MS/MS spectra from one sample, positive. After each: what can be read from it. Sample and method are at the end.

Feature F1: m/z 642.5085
(57.0704, 52) C4H9+; (67.0547, 16) C5H7+; (71.0859, 55) C5H11+;
(73.0287, 28) C3H5O2+; (81.0701, 25) C6H9+; (85.1014, 43) C6H13+;
(89.0598, 100); (95.0856, 28) C7H11+; (133.0860, 66);
(177.1125, 20)
Interpretation: Ion formula probably C40H68NO5+. Retention 295 s.

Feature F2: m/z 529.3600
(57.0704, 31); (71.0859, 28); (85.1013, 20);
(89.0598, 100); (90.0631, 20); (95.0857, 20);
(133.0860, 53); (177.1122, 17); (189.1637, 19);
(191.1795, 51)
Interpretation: Fragments with one fitting formula: 95.0857 C7H11+, 89.0598 C4H9O2+, 85.1013 C6H13+, 71.0859 C5H11+, 57.0704 C4H9+. Often a marker: 89.0598 (polyethylene glycol unit); isomers are possible. Retention 291 s.

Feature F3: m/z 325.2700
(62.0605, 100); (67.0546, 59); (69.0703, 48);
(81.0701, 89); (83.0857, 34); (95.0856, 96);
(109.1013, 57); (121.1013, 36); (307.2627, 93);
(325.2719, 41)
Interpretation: Fragments with one fitting formula: 109.1013 C8H13+, 95.0856 C7H11+, 83.0857 C6H11+, 81.0701 C6H9+, 69.0703 C5H9+, 67.0546 C5H7+, 62.0605 C2H8NO+. Retention 291 s.

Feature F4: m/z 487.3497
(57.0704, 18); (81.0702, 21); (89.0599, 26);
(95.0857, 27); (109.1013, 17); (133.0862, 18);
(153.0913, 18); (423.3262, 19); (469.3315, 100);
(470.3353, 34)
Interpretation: Fragments with one fitting formula: 109.1013 C8H13+, 95.0857 C7H11+, 89.0599 C4H9O2+, 81.0702 C6H9+, 57.0704 C4H9+. Often a marker: 89.0599 (polyethylene glycol unit); isomers are possible. Retention 295 s.

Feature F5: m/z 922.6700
(57.0705, 39) C4H9+; (69.0703, 6) C5H9+; (71.0859, 38) C5H11+;
(73.0652, 10) C4H9O+; (85.1014, 26) C6H13+; (87.0443, 22) C4H7O2+;
(89.0599, 100) C4H9O2+; (117.0912, 12) C6H13O2+; (133.0861, 55) C6H13O3+;
(177.1124, 15) C8H17O4+
Interpretation: [M+NH4]+ of C45H92O17; a weak lead is CCCCCCCCCCCCCOCCOCCOCCOCCOCCOCCOCCOCCOCCOCCOCCOCCOCCOCCOCCOCCO or something close to it. Retention 269 s.
Structure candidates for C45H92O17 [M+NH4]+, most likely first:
- CCCCCCCCCCCCCOCCOCCOCCOCCOCCOCCOCCOCCOCCOCCOCCOCCOCCOCCOCCOCCO: 33%
- CC(C)CCCCCCCCCCOCCOCCOCCOCCOCCOCCOCCOCCOCCOCCOCCOCCOCCOCCOCCOCCO: 9%
- none of these: 58%

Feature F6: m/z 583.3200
(57.0704, 70) C4H9+; (71.0859, 67) C5H11+; (85.1014, 43) C6H13+;
(87.0442, 22) C4H7O2+; (89.0599, 76) C4H9O2+; (98.9843, 26) H4O4P+;
(103.0391, 81) C4H7O3+; (133.0860, 46) C6H13O3+; (155.0105, 100) C3H8O5P+;
(341.3056, 56) C21H41O3+
Interpretation: Likely the lipid LPI 18:0 (C27H53O12P, [M+H-H2O]+). Retention 275 s.

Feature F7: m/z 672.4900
(57.0705, 58) C4H9+; (71.0859, 64) C5H11+; (85.1014, 42) C6H13+;
(87.0443, 27) C4H7O2+; (89.0599, 100) C4H9O2+; (103.0391, 93) C4H7O3+;
(103.0755, 11) C5H11O2+; (117.0911, 11) C6H13O2+; (133.0861, 60) C6H13O3+;
(177.1124, 18) C8H17O4+
Interpretation: [M+NH4]+ of C33H66O12; a weak lead is CCCCCCCCCCCCCOCCOCCOCCOCCOCCOCCOCCOCCOCCOCC(=O)O or something close to it. Likely class: Carboxylic acids and derivatives. Retention 280 s.
Structure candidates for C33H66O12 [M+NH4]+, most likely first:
- CCCCCCCCCCCCCOCCOCCOCCOCCOCCOCCOCCOCCOCCOCC(=O)O: 53%
- none of these: 47%

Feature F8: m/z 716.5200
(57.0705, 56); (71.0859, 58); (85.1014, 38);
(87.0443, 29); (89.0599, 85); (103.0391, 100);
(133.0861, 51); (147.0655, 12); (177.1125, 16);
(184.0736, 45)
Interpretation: Fragments with one fitting formula: 103.0391 C4H7O3+, 89.0599 C4H9O2+, 87.0443 C4H7O2+, 85.1014 C6H13+, 71.0859 C5H11+, 57.0705 C4H9+. Often a marker: 89.0599 (polyethylene glycol unit); isomers are possible. Candidate ion formulas, none certain: C39H75NO8P+ 0.38. Retention 276 s.

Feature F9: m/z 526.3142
(57.0704, 23) C4H9+; (71.0859, 21) C5H11+; (85.1014, 14) C6H13+;
(88.0395, 77) C3H6NO2+; (104.1071, 22) C5H14NO+; (106.0500, 41) C3H8NO3+;
(155.0106, 45) C3H8O5P+; (184.0735, 22) C5H15NO4P+; (341.3056, 100) C21H41O3+ (C3H8NO6P lost);
(342.3091, 24)
Interpretation: Tentatively the lipid LPS 18:0 (C24H48NO9P, [M+H]+). Retention 270 s.

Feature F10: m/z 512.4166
(57.0704, 45) C4H9+; (71.0859, 37) C5H11+; (85.1014, 30) C6H13+;
(89.0599, 100) C4H9O2+; (97.1014, 6) C7H13+; (99.1169, 6) C7H15+;
(133.0861, 64) C6H13O3+; (177.1124, 19) C8H17O4+; (327.2012, 11) C14H31O8+ (C12H27N lost);
(495.3895, 12) C26H55O8+ (NH3 lost)
Interpretation: [M+NH4]+ of C26H54O8; a weak lead is Dodecylheptaglycol, CCCCCCCCCCCCOCCOCCOCCOCCOCCOCCOCCO or something close to it. Likely class: Organooxygen compounds. Retention 265 s.
Structure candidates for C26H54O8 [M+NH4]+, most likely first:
- Dodecylheptaglycol, CCCCCCCCCCCCOCCOCCOCCOCCOCCOCCOCCO: 54%
- none of these: 46%

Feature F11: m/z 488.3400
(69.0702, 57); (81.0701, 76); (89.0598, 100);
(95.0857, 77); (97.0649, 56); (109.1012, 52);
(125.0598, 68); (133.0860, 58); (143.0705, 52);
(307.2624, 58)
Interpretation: Fragments with one fitting formula: 109.1012 C8H13+, 95.0857 C7H11+, 89.0598 C4H9O2+, 81.0701 C6H9+, 69.0702 C5H9+. Often a marker: 89.0598 (polyethylene glycol unit); isomers are possible. Retention 296 s.

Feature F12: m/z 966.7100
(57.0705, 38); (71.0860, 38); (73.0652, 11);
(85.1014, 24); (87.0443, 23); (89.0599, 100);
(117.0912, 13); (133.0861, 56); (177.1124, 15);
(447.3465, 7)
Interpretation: Fragments with one fitting formula: 89.0599 C4H9O2+, 87.0443 C4H7O2+, 85.1014 C6H13+, 73.0652 C4H9O+, 71.0860 C5H11+, 57.0705 C4H9+. Often a marker: 89.0599 (polyethylene glycol unit); isomers are possible. Retention 271 s.

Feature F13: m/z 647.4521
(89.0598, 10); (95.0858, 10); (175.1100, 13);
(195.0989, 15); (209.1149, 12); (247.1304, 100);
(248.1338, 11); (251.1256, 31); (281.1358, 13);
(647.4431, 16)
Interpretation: Fragments with one fitting formula: 95.0858 C7H11+, 89.0598 C4H9O2+. Retention 293 s.

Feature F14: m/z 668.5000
(57.0703, 14) C4H9+; (71.0860, 20) C5H11+; (81.0702, 17) C6H9+;
(83.0858, 16) C6H11+; (89.0599, 41) C4H9O2+; (95.0858, 15) C7H11+;
(125.0963, 16) C8H13O+; (133.0857, 28) C6H13O3+; (281.2473, 100) C18H33O2+;
(282.2504, 20)
Interpretation: Likely formula C34H66O11 ([M+NH4]+, ion C34H70NO11+). Retention 296 s.
Structure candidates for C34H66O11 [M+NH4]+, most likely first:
- CCCCCCC=CCCCCCCCC(=O)OCCOCCOCCOCCOCCOCCOCCOCCOCCO (in silico): 20%
- none of these: 80%

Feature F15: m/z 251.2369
(57.0341, 19) C3H5O+ (C14H26 lost); (67.0547, 26) C5H7+ (C12H24O lost); (69.0703, 41) C5H9+ (C12H22O lost);
(81.0702, 40) C6H9+ (C11H22O lost); (83.0858, 24) C6H11+ (C11H20O lost); (95.0857, 63) C7H11+ (C10H20O lost);
(109.1014, 29) C8H13+ (C9H18O lost); (153.1276, 39) C10H17O+ (C7H14 lost); (169.1590, 55) C11H21O+ (C6H10 lost);
(251.2371, 100) precursor
Interpretation: Likely formula C17H30O ([M+H]+, ion C17H31O+). Likely class: Organooxygen compounds. Retention 270 s.
Structure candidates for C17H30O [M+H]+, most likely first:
- CCCCCCCCC(=O)C=CC1CCCCC1 (in silico): 11%
- none of these: 89%

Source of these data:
Source: Homo sapiens
Instrument: Q Exactive
Study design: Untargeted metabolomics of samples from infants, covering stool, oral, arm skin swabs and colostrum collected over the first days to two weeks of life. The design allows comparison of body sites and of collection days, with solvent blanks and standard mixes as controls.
Sample metadata: method: C18 reverse phase, positive ESI, Q Exactive; time: day 4; extract: ethanol-water (9:1); material: feces
Tags: SEED, untargeted metabolomics, fecal
